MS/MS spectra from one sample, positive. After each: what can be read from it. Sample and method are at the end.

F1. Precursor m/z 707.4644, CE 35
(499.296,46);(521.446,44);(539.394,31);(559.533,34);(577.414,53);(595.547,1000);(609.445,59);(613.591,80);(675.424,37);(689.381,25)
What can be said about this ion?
Tentative composition C38H69NaO8P+. This ion alone may not settle the call. Much of the strong signal is not assigned to this ion. Observed at 45.4 min.

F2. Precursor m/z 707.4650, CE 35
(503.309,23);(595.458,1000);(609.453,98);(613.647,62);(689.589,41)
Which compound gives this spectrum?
Tentative composition C38H69NaO8P+. This ion alone may not settle the call. Observed at 45.2 min.

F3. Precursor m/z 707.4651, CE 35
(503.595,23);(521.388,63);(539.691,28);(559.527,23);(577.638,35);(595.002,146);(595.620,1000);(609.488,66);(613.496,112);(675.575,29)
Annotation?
Tentative composition C38H69NaO8P+. This ion alone may not settle the call. Much of the strong signal is not assigned to this ion. Observed at 45.5 min.

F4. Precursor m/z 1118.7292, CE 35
(654.500,114);(668.076,295);(718.398,264);(732.549,419);(819.725,631);(862.655,327);(877.650,989);(880.751,563);(893.546,229);(910.045,550);(914.530,212);(958.764,229);(976.502,953);(1007.804,287);(1047.769,185);(1091.717,1000) = C59H95N8O11+
Best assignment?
Tentative composition C60H96N9O11+. This ion alone may not settle the call. Observed at 44.8 min.

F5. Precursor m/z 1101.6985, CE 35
(339.279,47) = C23H35N2+;(372.211,20);(391.251,27);(485.259,181);(486.151,92);(504.158,39);(514.253,30);(536.205,20);(598.206,27);(607.237,78);(619.519,22);(647.322,301);(665.266,1000);(745.401,27);(873.574,26);(891.453,57) = C45H63N8O11+;(892.433,59);(970.558,32);(988.364,43);(1043.530,125);(1073.426,28);(1083.541,300)
What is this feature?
[M+H]+ of C60H92N8O11; a weak lead is Aureobasidin A, CCC(C)C1NC(=O)C2CCCN2C(=O)C(Cc2ccccc2)N(C)C(=O)C(Cc2ccccc2)NC(=O)C(C(C)C)N(C)C(=O)C(C(C)CC)OC(=O)C(C(C)(C)O)N(C)C(=O)C(CC(C)C)NC(=O)C(C(C)C)N(C)C1=O or something close to it. Observed at 45.5 min.

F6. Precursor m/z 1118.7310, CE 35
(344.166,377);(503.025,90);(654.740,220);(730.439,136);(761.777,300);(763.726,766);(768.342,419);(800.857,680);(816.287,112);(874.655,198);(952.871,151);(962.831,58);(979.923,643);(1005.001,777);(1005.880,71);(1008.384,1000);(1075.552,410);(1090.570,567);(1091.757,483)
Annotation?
Tentative composition C60H96N9O11+. This ion alone may not settle the call. Much of the strong signal is not assigned to this ion. Observed at 44.9 min.

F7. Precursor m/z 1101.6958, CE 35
(339.272,50) = C13H35N6O4+;(391.138,22);(485.318,179);(486.091,63);(504.159,46);(514.260,27);(598.457,31);(607.244,75);(632.244,23);(647.315,275);(665.365,1000);(891.345,75);(892.326,63);(970.474,57);(988.576,35);(1043.354,198);(1073.377,22);(1083.597,263)
What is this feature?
[M+H]+ of C60H92N8O11; a weak lead is Aureobasidin A, CCC(C)C1NC(=O)C2CCCN2C(=O)C(Cc2ccccc2)N(C)C(=O)C(Cc2ccccc2)NC(=O)C(C(C)C)N(C)C(=O)C(C(C)CC)OC(=O)C(C(C)(C)O)N(C)C(=O)C(CC(C)C)NC(=O)C(C(C)C)N(C)C1=O or something close to it. Observed at 44.0 min.
Structure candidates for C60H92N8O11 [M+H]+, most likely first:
  Aureobasidin A, CCC(C)C1NC(=O)C2CCCN2C(=O)C(Cc2ccccc2)N(C)C(=O)C(Cc2ccccc2)NC(=O)C(C(C)C)N(C)C(=O)C(C(C)CC)OC(=O)C(C(C)(C)O)N(C)C(=O)C(CC(C)C)NC(=O)C(C(C)C)N(C)C1=O (0.56)
  other (0.44)

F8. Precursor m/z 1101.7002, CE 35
(339.237,56);(485.272,186);(486.272,82);(504.212,65);(514.216,32);(598.340,35);(607.284,92);(632.247,37);(647.336,323);(665.238,1000) = C30H33N8O10+;(745.306,43) = C39H45N4O11+;(834.302,26);(873.472,24);(891.371,60);(892.449,68);(970.370,47);(988.391,52);(1043.424,218);(1073.487,28);(1083.522,315)
Which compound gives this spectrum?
[M+H]+ of C60H92N8O11; a weak lead is Aureobasidin A, CCC(C)C1NC(=O)C2CCCN2C(=O)C(Cc2ccccc2)N(C)C(=O)C(Cc2ccccc2)NC(=O)C(C(C)C)N(C)C(=O)C(C(C)CC)OC(=O)C(C(C)(C)O)N(C)C(=O)C(CC(C)C)NC(=O)C(C(C)C)N(C)C1=O or something close to it. This scan alone may not settle the call. Observed at 45.5 min.
Structure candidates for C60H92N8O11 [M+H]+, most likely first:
  Aureobasidin A, CCC(C)C1NC(=O)C2CCCN2C(=O)C(Cc2ccccc2)N(C)C(=O)C(Cc2ccccc2)NC(=O)C(C(C)C)N(C)C(=O)C(C(C)CC)OC(=O)C(C(C)(C)O)N(C)C(=O)C(CC(C)C)NC(=O)C(C(C)C)N(C)C1=O (0.52)
  CCC(C)C1OC(=O)C(C(C)(C)O)N(C)C(=O)C(CC(C)C)NC(=O)C(C(C)C)N(C)C(=O)C(CC(C)C)NC(=O)C2CCCN2C(=O)C(Cc2ccccc2)N(C)C(=O)C(Cc2ccccc2)NC(=O)C(C(C)C)N(C)C1=O (0.06)
  other (0.42)

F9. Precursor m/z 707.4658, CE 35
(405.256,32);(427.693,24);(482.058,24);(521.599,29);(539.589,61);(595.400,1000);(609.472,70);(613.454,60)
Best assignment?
Tentative composition C38H69NaO8P+. This ion alone may not settle the call. Observed at 45.3 min.

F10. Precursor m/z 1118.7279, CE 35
(349.238,137);(434.319,118);(664.432,33);(700.173,89);(712.656,630);(722.679,112);(746.645,103);(753.598,197);(768.641,71);(782.619,99);(800.310,113);(839.213,106);(851.741,226);(877.111,307);(927.808,104);(946.687,281);(960.232,156);(962.650,209);(980.689,158);(992.215,43);(1007.767,218);(1008.632,477) = C54H86N7O11+;(1091.538,1000);(1100.215,117)
Annotation?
Tentative composition C60H96N9O11+. This ion alone may not settle the call. Observed at 44.9 min.

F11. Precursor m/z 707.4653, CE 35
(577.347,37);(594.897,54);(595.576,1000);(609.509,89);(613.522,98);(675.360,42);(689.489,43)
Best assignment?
Tentative composition C38H69NaO8P+. This ion alone may not settle the call. Much of the strong signal is not assigned to this ion. Observed at 45.3 min.

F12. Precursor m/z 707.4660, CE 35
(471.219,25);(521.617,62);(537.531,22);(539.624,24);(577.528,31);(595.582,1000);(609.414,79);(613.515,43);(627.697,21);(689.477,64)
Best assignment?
Tentative composition C38H69NaO8P+. This ion alone may not settle the call. Much of the strong signal is not assigned to this ion. Observed at 44.2 min.

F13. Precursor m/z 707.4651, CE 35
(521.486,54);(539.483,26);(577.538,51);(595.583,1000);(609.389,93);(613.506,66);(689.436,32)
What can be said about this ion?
Tentative composition C38H69NaO8P+. This ion alone may not settle the call. Much of the strong signal is not assigned to this ion. Observed at 45.4 min.

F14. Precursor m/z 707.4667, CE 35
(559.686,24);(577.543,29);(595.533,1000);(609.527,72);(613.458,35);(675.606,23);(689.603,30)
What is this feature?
Tentative composition C38H69NaO8P+. This ion alone may not settle the call. Much of the strong signal is not assigned to this ion. Observed at 45.1 min.

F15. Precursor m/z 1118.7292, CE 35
(368.318,432) = C22H42NO3+;(410.191,137);(572.287,218);(588.246,219);(654.834,201);(806.489,191);(877.335,344);(920.821,164);(957.561,403);(1008.685,1000);(1014.601,412);(1023.823,127);(1074.758,386);(1090.568,291);(1091.695,829)
Identity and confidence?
Tentative composition C60H96N9O11+. This ion alone may not settle the call. Observed at 45.0 min.

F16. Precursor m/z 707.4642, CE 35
(493.431,22);(503.552,41);(521.562,27);(535.353,32);(539.413,67) = C35H55O4+;(553.545,27);(559.526,39);(577.631,38);(595.443,1000);(609.469,54);(613.440,56);(675.602,29);(689.486,48)
What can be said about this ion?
A weak lead: PA 35:3, C38H69O8P, [M+Na]+. This ion alone may not settle the call. Observed at 45.2 min.

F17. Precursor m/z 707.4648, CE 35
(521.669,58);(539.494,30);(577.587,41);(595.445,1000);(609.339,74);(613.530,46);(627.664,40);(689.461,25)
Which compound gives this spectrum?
A weak lead: PA 35:3, C38H69O8P, [M+Na]+. This ion alone may not settle the call. Observed at 44.3 min.

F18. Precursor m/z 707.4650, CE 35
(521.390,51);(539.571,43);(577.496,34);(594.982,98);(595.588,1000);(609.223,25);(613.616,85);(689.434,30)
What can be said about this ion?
Tentative composition C38H69NaO8P+. This ion alone may not settle the call. Much of the strong signal is not assigned to this ion. Observed at 45.5 min.

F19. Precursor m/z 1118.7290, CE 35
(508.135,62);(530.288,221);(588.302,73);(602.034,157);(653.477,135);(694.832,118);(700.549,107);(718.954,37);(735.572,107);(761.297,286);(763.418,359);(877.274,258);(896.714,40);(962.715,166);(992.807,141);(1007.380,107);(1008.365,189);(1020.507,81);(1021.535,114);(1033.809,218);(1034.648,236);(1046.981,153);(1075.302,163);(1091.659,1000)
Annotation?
Tentative composition C60H96N9O11+. This ion alone may not settle the call. Much of the strong signal is not assigned to this ion. Observed at 45.3 min.

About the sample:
Study organism: Brassica oleracea var. capitata
MS platform: LTQ-FT (Thermo Fisher Scientific)
Sample: tissue: leaf; cultivar: Satsuki Jouou; organism: Brassica oleracea var. capitata
Dataset: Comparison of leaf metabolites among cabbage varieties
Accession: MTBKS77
